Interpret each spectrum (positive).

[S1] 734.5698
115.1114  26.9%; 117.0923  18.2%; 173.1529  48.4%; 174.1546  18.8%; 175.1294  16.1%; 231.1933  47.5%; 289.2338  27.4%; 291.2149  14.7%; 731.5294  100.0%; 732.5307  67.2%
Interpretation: Tentative composition C40H81NO8P+. Elutes at 480 s.

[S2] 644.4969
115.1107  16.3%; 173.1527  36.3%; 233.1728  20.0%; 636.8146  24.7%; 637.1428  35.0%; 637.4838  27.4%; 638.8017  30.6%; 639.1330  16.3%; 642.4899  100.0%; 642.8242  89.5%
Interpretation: Tentative composition C32H70NO11+. Elutes at 515 s.

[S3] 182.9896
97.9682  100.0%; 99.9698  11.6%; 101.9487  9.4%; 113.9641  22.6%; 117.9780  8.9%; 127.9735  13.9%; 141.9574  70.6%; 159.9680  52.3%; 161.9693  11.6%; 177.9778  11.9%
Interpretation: Likely inorganic or metal-containing ion. Elutes at 598 s.

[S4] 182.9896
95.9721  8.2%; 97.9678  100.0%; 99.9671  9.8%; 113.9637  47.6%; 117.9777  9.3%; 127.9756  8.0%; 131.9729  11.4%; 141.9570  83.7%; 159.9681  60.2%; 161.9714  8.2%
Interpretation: Likely inorganic or metal-containing ion. Elutes at 599 s.

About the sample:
Organism: Homo sapiens
Instrument: maXis
Run details: material: skin swab
Dataset: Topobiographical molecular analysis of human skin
